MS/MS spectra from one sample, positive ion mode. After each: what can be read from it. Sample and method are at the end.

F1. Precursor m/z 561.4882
main peaks [over 20%]: [561.4882 [precursor]]
other peaks [up to 20%]: [133.0841 177.1130 247.2067 [C17H27O+] 279.2310 [C18H31O2+] 293.2456 [C19H33O2+] 307.2609 [C20H35O2+] 321.2850 371.2413 419.3892 [C28H51O2+] 431.3937 433.4045 [C29H53O2+] 449.3631 [C28H49O4+] 463.3792 [C29H51O4+ loss of C7H14] 525.4631 [C36H61O2+ loss of 2 H2O] 543.4796 [C36H63O3+ loss of H2O] 544.4806 559.3820]
-> Ion formula probably C36H65O4+. Confidence 0.56. RT 4.6 min.

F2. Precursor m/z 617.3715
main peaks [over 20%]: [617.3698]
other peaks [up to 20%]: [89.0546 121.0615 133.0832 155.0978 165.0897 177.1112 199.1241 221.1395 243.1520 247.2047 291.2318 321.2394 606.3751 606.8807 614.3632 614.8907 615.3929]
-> Ion formula probably C28H57O14+. This scan alone may not settle the call. RT 4.6 min.

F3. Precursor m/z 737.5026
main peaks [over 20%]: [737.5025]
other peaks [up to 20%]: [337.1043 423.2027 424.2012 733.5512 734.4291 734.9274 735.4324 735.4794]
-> Ion formula probably C36H74NaO13+. This scan alone may not settle the call. RT 4.7 min.

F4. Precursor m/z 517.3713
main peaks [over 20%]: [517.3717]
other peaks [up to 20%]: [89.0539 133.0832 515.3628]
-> Ion formula probably C26H54NaO8+. This scan alone may not settle the call. RT 4.7 min.

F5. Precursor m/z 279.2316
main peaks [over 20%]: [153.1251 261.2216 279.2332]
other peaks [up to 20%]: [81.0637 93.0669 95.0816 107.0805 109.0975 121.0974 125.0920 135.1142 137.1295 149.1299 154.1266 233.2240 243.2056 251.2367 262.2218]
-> Composition C18H31O2+; not identified further. This scan alone may not settle the call. RT 4.7 min.

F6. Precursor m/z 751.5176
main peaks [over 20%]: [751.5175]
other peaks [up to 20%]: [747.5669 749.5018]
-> Composition C37H76NaO13+; not identified further. This ion alone may not settle the call. RT 4.8 min.

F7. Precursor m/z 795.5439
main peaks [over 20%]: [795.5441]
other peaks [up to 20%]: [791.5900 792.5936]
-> Ion formula probably C39H80NaO14+. This ion alone may not settle the call. RT 4.8 min.

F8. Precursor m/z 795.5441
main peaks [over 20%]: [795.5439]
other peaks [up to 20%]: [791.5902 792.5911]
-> Ion formula probably C39H80NaO14+. This ion alone may not settle the call. RT 4.8 min.

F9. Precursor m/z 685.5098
main peaks [over 20%]: [89.0547 133.0828 177.1094 [C8H17O4+] 221.1378 [C10H21O5+] 685.5108 [precursor]]
other peaks [up to 20%]: [85.0965 113.1287 127.1459 [C9H19+] 178.1161 183.2086 [C13H27+] 227.2349 [C15H31O+] 265.1635 [C12H25O6+] 271.2646 [C17H35O2+] 309.1917 [C14H29O7+] 315.2902 [C19H39O3+] 503.3085 [C22H47O12+] 641.4910 683.4286]
-> Ion formula probably C35H73O12+. This scan alone may not settle the call. Confidence 0.72. RT 4.8 min.
Structure candidates for C35H72O12 [M+H]+, most likely first: CCCCCCCCCCCCCOCCOCCOCCOCCOCCOCCOCCOCCOCCOCCOCCO: 0.25 | none of these: 0.75

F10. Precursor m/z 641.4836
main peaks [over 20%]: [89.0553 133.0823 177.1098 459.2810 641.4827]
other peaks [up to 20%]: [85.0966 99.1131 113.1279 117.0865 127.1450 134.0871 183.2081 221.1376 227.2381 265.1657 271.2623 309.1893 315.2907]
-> Composition C33H69O11+; not identified further. RT 4.9 min.

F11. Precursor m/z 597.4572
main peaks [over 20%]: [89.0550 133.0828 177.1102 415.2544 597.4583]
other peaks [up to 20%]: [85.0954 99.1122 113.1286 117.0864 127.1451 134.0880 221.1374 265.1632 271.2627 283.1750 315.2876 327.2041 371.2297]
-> C31H65O10+; most likely C31H64O10 as [M+H]+. No structure assigned. RT 4.9 min.

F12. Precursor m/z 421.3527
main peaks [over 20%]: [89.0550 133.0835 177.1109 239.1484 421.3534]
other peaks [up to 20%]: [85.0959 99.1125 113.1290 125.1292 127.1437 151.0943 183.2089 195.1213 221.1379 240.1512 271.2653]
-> Composition C23H49O6+; not identified further. This scan alone may not settle the call. RT 4.9 min.

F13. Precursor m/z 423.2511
main peaks [over 20%]: [180.9879 [C4H6O6P+] 237.0515 [C8H14O6P+] 311.1255 [C12H24O7P+] 367.1885 [C16H32O7P+ loss of C4H8] 423.2516 [precursor]]
other peaks [up to 20%]: [89.0549 133.0826 134.9809 152.9921 162.9768 [C4H4O5P+] 181.9906 198.9986 [C4H8O7P+] 239.1482 255.0616 [C8H16O7P+] 293.1151 [C12H22O6P+] 349.1772 [C16H30O6P+ loss of C4H10O] 421.3530]
-> Likely dibutyl 2-dibutoxyphosphorylbutanedioate, CCCCOC(=O)CC(C(=O)OCCCC)P(=O)(OCCCC)OCCCC (C20H39O7P, [M+H]+). Confidence 0.76. RT 4.9 min.
Structure candidates for C20H39O7P [M+H]+, most likely first: dibutyl 2-dibutoxyphosphorylbutanedioate, CCCCOC(=O)CC(C(=O)OCCCC)P(=O)(OCCCC)OCCCC: 0.76 | none of these: 0.24

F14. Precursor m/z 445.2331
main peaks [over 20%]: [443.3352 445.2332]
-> Composition C20H39NaO7P+; not identified further. This ion alone may not settle the call. Some main peaks are unassigned, so the spectrum may be mixed. RT 4.9 min.

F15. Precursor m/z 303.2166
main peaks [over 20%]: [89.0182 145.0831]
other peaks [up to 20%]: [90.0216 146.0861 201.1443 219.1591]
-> Composition C16H31O5+; not identified further. This scan alone may not settle the call. Some main peaks are unassigned, so the spectrum may be mixed. RT 4.9 min.

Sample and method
Species: Homo sapiens
MS platform: maXis
Material: skin
Clinical group: healthy
Study: DrugMetabolism
